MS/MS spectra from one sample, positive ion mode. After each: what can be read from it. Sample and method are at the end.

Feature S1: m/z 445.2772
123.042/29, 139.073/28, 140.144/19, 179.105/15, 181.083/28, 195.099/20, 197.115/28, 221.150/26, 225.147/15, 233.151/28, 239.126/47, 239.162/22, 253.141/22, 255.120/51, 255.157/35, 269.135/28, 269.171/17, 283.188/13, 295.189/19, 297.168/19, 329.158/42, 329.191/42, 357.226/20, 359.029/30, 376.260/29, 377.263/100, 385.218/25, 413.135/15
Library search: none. No formula scored well. Low-mass fragments fit 140.144 C9H18N+. tR 6.8 min.

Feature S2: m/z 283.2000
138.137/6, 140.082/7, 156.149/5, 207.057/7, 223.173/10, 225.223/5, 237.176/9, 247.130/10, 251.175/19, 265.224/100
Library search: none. No formula scored well. Precursor loses CH4O to 251.175. tR 5.3 min.

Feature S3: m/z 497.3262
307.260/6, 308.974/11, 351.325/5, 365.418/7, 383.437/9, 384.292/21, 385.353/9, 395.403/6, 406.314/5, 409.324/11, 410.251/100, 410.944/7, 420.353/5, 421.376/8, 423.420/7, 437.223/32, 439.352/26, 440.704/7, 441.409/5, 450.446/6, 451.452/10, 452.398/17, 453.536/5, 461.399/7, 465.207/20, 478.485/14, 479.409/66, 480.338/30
Tentative composition C32H41N4O+. Some main peaks are unassigned, so the spectrum may be mixed. tR 9.3 min.

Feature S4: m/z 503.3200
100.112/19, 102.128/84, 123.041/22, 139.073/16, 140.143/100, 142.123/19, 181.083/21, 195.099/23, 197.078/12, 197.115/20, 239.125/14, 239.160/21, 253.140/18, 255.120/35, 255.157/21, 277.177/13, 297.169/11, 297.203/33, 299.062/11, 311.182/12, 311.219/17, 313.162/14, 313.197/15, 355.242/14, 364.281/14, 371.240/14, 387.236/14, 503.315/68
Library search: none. No formula scored well. Low-mass fragments fit 140.143 C9H18N+, 102.128 C6H16N+, 100.112 C6H14N+. tR 7.4 min.

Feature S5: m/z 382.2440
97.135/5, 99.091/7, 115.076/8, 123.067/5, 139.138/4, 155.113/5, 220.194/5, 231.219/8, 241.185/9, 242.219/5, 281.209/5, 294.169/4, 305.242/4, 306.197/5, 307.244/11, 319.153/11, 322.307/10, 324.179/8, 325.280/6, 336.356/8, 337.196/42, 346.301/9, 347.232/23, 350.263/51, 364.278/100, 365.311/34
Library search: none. No formula scored well. Low-mass fragments fit 115.076 C6H11O2+, 99.091 C5H11N2+. tR 5.7 min.

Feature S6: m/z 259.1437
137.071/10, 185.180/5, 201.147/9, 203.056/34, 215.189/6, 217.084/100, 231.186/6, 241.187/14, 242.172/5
Composition C15H19N2O2+; not identified further. A better scan would help confirm this. Some main peaks are unassigned, so the spectrum may be mixed. tR 8.2 min.

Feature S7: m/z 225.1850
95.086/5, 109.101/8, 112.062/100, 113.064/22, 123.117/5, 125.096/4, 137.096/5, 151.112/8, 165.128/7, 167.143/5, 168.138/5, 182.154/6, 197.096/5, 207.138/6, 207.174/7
Tentative composition C14H25O2+. Some main peaks are unassigned, so the spectrum may be mixed. tR 7.4 min.

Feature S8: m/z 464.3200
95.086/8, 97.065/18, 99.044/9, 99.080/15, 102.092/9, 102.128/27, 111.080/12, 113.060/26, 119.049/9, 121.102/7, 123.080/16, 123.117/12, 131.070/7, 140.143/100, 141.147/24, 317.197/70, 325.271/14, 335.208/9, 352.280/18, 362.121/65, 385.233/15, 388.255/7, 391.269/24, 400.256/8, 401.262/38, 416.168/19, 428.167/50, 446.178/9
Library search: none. No formula scored well. Low-mass fragments fit 140.143 C9H18N+, 123.117 C9H15+, 121.102 C9H13+, 102.128 C6H16N+, 95.086 C7H11+. tR 7.0 min.

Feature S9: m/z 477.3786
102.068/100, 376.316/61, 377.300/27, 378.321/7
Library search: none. Candidate ion formulas, none certain: C26H53O7+, score 0.24. tR 8.7 min.

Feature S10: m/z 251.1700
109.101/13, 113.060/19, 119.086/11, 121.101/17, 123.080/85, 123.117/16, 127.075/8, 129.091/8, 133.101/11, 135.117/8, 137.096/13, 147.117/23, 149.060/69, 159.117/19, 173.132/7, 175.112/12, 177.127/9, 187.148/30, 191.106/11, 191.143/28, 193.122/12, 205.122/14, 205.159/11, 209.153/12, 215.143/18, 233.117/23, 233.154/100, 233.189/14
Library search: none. No formula scored well. tR 7.2 min.

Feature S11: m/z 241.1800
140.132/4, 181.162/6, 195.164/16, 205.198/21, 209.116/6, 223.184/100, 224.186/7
Tentative composition C14H25O3+. A better scan would help confirm this. Some main peaks are unassigned, so the spectrum may be mixed. tR 7.6 min.

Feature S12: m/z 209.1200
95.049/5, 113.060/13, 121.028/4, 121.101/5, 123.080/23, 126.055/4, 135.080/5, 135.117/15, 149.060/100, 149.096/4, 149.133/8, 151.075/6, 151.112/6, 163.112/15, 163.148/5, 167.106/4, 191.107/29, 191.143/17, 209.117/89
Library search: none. No formula scored well. tR 5.9 min.

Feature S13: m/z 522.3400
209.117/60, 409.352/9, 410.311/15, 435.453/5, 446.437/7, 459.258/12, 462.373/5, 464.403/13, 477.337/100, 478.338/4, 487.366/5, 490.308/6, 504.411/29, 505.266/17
Tentative composition C27H49NNaO7+. Some main peaks are unassigned, so the spectrum may be mixed. tR 9.4 min.

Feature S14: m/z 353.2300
91.054/19 <C7H7+>, 95.085/5 <C7H11+>, 97.065/7 <C6H9O+>, 101.059/4 <C5H9O2+>, 109.101/8 <C8H13+>, 111.080/4 <C7H11O+>, 113.060/6 <C6H9O2+>, 121.101/8 <C9H13+>, 123.080/14 <C8H11O+>, 123.117/10 <C9H15+>, 137.096/8 <C9H13O+>, 140.143/14, 181.084/11 <C8H14NaO3+>, 185.052/7, 223.130/10 <C11H20NaO3+>, 241.141/100 <C11H22NaO4+>, 262.090/26, 263.095/5, 270.100/7, 279.157/4 <C14H24NaO4+ (loss of C4H10O)>, 295.153/4 <C14H24NaO5+ (loss of C4H10)>, 295.187/7 <C15H28NaO4+ (loss of C3H6O)>, 353.226/48 <precursor>
Tentative composition C18H34NaO5+. The call may need more than this one scan. tR 6.4 min.

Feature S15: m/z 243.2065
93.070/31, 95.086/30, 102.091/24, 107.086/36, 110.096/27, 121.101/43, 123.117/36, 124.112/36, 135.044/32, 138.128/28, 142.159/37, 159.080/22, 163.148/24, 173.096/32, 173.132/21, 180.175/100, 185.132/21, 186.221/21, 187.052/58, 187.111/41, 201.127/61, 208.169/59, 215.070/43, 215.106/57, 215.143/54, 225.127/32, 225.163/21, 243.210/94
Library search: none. No formula scored well. Precursor loses H2O + NH3 to 208.169. Low-mass fragments fit 163.148 C12H19+, 142.159 C9H20N+, 138.128 C9H16N+, 124.112 C8H14N+, 123.117 C9H15+, 121.101 C9H13+, 110.096 C7H12N+, 107.086 C8H11+, 95.086 C7H11+, 93.070 C7H9+. tR 6.6 min.

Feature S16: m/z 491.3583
116.096/28, 376.288/100 <C26H36N2+•>, 433.340/10 <C26H45N2O3+ (loss of CH2N2O)>, 482.927/5
Tentative composition C27H47N4O4+. tR 8.2 min.

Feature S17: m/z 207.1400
95.049/5 <C6H7O+>, 105.070/2 <C8H9+>, 107.049/5 <C7H7O+>, 119.085/1 <C9H11+ (loss of C4H8O2)>, 121.065/6 <C8H9O+ (loss of C5H10O)>, 123.044/4 <C7H7O2+ (loss of C6H12)>, 123.080/7 <C8H11O+ (loss of C5H8O)>, 125.071/1, 133.065/3 <C9H9O+ (loss of C4H10O)>, 133.101/2 <C10H13+ (loss of C3H6O2)>, 135.080/13 <C9H11O+ (loss of C4H8O)>, 137.060/2 <C8H9O2+ (loss of C5H10)>, 137.096/1 <C9H13O+ (loss of C4H6O)>, 147.080/3 <C10H11O+ (loss of C3H8O)>, 149.096/21 <C10H13O+ (loss of C3H6O)>, 151.075/23 <C9H11O2+ (loss of C4H8)>, 151.112/2 <C10H15O+ (loss of C3H4O)>, 161.096/15 <C11H13O+ (loss of C2H6O)>, 161.132/1 <C12H17+ (loss of CH2O2)>, 163.112/8 <C11H15O+ (loss of C2H4O)>, 165.091/11 <C10H13O2+ (loss of C3H6)>, 165.128/1 <C11H17O+ (loss of C2H2O)>, 178.099/2, 179.107/5 <C11H15O2+ (loss of C2H4)>, 189.091/2, 189.127/5 <C13H17O+ (loss of H2O)>, 189.164/2, 207.138/100 <precursor>
Ion C13H19O2+, likely [M+H]+ of C13H18O2; structure open. tR 8.4 min.

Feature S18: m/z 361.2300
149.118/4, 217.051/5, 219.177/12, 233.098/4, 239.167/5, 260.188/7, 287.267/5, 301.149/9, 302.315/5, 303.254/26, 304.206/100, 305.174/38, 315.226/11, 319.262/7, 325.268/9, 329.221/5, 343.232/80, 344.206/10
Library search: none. No formula scored well. Precursor loses NH3 to 344.206, CH2O2 to 315.226. tR 8.7 min.

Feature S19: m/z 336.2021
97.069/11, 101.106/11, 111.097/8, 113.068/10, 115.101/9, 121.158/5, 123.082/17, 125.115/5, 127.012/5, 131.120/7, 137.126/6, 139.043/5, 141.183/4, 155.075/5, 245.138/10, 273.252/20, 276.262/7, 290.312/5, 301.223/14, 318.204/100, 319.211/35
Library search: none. No formula scored well. Precursor loses C3H9NO2 to 245.138. Low-mass fragments fit 101.106 C5H13N2+. tR 5.1 min.

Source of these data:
Source: Homo sapiens
Mass spectrometer: LTQ Orbitrap Velos
Treatment: mock infection
Time: 0 h
Method: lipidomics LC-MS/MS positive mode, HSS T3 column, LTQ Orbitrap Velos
Material: primary human airway epithelial cells
Study: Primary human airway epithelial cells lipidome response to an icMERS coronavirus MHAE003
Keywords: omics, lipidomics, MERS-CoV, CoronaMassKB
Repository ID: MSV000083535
